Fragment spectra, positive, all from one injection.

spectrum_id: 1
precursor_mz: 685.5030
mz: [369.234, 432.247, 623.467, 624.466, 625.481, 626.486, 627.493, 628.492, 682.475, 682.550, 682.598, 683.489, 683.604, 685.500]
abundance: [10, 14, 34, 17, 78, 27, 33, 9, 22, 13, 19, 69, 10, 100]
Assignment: Likely formula C40H70O7 ([M+Na]+, ion C40H70NaO7+). tR 10.2 min.

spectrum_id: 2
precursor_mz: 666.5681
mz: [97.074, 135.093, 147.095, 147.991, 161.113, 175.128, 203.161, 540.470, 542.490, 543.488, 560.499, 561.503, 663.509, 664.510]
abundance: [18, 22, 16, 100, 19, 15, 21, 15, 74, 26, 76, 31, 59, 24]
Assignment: Ion formula probably C40H76NO6+. Much of the strong signal is not assigned to this ion. tR 10.2 min.

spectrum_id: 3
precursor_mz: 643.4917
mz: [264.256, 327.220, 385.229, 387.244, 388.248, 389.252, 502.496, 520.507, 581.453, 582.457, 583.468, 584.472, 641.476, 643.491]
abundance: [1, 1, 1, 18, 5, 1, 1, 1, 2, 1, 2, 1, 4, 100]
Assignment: Ion formula probably C38H68NaO6+. tR 10.1 min.

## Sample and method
Source: Sarcophyton glaucum
Instrument: maXis
This injection: setting: marine, 5-30 m depth; method: C18 reverse phase, ESI positive, maXis; extract: dichloromethane-methanol (1:1); material: soft coral, dried
Dataset: Indonesian Marine Soft Coral in Sabang Island 2020
Accession: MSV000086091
